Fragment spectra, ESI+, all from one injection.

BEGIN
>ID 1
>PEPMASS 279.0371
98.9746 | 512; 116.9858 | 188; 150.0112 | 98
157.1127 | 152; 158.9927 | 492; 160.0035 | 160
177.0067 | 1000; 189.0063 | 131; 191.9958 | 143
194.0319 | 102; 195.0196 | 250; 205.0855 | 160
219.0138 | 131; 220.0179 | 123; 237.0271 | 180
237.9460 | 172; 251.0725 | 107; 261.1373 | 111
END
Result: Losses from the precursor: C2H2O to 237.0271, C6H12O6 to 98.9746. Observed at 0.8 min.

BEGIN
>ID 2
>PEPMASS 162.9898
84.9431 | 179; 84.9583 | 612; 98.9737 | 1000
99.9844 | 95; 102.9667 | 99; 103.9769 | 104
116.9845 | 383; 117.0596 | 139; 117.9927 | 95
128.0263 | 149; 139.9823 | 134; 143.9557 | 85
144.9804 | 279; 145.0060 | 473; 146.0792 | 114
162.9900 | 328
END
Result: Likely inorganic or metal-containing ion. Confidence 0.80. Observed at 1.1 min.

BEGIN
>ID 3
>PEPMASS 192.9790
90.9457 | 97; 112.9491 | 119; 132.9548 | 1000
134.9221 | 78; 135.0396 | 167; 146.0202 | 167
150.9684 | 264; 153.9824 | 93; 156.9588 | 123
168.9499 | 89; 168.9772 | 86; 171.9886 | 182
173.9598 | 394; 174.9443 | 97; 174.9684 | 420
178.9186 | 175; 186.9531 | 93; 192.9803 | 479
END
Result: Losses from the precursor: H2O to 174.9684, C2H2O to 150.9684. Observed at 1.6 min.

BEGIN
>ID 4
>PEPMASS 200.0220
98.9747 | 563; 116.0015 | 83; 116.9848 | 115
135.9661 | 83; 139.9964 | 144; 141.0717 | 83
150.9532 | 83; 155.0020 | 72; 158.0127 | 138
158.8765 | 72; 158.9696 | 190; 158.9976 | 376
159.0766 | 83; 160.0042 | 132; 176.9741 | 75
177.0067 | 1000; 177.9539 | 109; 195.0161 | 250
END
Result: Reads as calcium adduct ion (CaC6H10NO4+). This scan alone may not settle the call. Confidence 0.95. Observed at 3.9 min.

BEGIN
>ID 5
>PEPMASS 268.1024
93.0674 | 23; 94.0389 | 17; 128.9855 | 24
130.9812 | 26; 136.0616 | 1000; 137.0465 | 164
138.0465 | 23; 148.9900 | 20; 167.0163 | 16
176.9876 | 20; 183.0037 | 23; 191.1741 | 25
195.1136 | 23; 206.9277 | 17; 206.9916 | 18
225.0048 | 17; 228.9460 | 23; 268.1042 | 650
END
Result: C10H14N5O4+; most likely C10H13N5O4 as [M+H]+. No structure assigned. This scan alone may not settle the call. Confidence 0.84. Observed at 1.2 min.
Assigned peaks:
  268.1042 = precursor
  136.0616 = C5H6N5+
Candidates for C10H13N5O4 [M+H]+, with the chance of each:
  0.32 Adenosine, Nc1ncnc2c1ncn2C1OC(CO)C(O)C1O
  0.04 2-(hydroxymethyl)-5-(2-imino-1H-purin-9-yl)oxolane-3,4-diol, N=c1nc2c(c[nH]1)ncn2C1OC(CO)C(O)C1O
  0.64 other

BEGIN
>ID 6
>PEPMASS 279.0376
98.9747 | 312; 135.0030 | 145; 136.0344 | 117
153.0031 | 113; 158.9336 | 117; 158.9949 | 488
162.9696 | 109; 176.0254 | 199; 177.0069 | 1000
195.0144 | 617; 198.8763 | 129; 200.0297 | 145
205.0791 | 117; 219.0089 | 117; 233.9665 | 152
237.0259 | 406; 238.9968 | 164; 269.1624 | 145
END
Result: Losses from the precursor: C2H2O to 237.0259, C6H12O6 to 98.9747. Observed at 2.4 min.

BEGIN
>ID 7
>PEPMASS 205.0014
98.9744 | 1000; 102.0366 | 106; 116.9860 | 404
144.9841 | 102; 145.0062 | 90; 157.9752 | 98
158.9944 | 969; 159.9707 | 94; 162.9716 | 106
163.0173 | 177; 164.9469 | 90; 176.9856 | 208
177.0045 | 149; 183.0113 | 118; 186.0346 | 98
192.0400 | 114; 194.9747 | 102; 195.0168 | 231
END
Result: Tentative composition C6H6ClN2O4+. Confidence 0.61. Observed at 0.6 min.
Assigned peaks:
  177.0045 = C5H6ClN2O3+ (CO lost)
  158.9944 = C5H4ClN2O2+ (CH2O2 lost)
  98.9744 = C3ClN2+

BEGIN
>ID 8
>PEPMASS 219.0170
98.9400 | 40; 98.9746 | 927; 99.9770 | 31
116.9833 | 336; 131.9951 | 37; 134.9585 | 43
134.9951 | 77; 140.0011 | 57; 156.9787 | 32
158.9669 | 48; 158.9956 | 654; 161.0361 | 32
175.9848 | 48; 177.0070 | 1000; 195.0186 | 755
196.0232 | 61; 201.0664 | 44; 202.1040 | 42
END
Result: Likely metal adduct ion. Confidence 0.79. Observed at 1.4 min.

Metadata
Organism: Mus musculus
Mass spectrometer: Bruker impact HD (Q-TOF)
Study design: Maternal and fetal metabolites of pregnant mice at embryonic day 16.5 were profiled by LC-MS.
Time: embryonic day 16.5
Title: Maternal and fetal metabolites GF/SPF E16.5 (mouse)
